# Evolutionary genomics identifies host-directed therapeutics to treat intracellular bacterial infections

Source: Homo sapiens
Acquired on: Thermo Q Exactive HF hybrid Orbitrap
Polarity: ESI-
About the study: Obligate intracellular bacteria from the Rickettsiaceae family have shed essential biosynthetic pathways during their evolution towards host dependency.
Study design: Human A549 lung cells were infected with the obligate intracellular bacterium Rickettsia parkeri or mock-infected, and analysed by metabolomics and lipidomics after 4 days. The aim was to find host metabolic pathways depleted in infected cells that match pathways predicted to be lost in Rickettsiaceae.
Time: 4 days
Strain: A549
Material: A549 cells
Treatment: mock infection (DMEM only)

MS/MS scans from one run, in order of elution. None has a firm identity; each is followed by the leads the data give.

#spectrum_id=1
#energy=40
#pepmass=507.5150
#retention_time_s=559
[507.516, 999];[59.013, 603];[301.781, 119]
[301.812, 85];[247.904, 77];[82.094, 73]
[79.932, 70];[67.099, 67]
Best ion formula, uncertain: C34H67O2-. This scan alone may not settle the call.

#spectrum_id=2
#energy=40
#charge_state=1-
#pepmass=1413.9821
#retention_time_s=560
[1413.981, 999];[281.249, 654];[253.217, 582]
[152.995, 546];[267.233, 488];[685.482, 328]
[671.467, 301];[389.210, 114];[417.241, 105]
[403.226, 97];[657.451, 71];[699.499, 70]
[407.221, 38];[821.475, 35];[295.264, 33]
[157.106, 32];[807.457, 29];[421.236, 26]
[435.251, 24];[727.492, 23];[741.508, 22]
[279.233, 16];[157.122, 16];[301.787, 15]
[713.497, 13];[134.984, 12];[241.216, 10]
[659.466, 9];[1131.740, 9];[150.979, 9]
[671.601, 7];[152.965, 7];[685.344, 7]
Tentatively the lipid CL 69:4 (C78H144O17P2, [M-H]-). This scan alone may not settle the call. (p = 0.66)

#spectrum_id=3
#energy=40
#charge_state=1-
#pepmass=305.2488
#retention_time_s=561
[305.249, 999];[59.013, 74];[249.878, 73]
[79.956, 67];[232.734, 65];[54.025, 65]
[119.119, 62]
Best ion formula, uncertain: C20H33O2-. This scan alone may not settle the call.

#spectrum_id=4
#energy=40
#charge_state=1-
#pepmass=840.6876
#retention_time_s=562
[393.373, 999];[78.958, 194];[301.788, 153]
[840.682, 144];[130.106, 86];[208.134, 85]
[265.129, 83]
Best ion formula, uncertain: C49H95NO7P-. This scan alone may not settle the call. (p = 0.75)

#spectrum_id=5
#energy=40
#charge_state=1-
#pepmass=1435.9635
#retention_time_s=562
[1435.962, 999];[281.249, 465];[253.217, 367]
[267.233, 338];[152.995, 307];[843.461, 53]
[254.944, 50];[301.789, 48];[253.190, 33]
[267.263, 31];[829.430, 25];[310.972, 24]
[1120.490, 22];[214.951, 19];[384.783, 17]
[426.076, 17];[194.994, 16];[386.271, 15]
Best ion formula, uncertain: C78H142NaO17P2-. Another ion of the same compound would help confirm this. (p = 0.70)

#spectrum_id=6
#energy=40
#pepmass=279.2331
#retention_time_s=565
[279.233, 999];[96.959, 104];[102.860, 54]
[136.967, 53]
Best ion formula, uncertain: C18H31O2-. This scan alone may not settle the call.

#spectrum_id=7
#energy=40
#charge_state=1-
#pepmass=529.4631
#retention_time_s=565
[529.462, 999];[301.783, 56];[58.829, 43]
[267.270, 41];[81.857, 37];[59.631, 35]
Best ion formula, uncertain: C35H61O3-.

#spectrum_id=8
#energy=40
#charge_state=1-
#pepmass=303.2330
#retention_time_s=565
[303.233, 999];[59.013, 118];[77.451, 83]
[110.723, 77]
The ion is C20H31O2-. This scan alone may not settle the call.

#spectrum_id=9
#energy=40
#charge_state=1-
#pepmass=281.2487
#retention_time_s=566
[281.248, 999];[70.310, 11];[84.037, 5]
Best ion formula, uncertain: C18H33O2-. This scan alone may not settle the call.

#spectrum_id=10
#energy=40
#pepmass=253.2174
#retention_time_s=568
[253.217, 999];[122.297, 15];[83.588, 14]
Best ion formula, uncertain: C16H29O2-. This scan alone may not settle the call.

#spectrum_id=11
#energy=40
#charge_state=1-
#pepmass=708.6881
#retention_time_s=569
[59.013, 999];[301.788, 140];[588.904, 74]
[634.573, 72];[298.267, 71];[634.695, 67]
Best ion formula, uncertain: C45H90NO4-. This scan alone may not settle the call.

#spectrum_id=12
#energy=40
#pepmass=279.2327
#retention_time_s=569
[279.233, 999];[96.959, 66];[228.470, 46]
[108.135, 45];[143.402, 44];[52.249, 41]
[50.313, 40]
Best ion formula, uncertain: C18H31O2-. This scan alone may not settle the call.

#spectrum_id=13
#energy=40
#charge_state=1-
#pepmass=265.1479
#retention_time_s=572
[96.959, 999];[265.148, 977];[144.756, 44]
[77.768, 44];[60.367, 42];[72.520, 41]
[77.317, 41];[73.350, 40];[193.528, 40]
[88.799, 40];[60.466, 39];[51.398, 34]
The ion is C12H25O4S-. This scan alone may not settle the call.

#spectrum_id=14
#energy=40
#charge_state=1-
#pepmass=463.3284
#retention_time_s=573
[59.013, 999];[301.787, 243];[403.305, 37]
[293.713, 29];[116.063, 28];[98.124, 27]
Best ion formula, uncertain: C24H47O8-. This scan alone may not settle the call.

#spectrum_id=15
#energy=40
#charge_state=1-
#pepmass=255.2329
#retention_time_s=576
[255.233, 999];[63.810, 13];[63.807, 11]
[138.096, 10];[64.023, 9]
Best ion formula, uncertain: C16H31O2-. This scan alone may not settle the call.
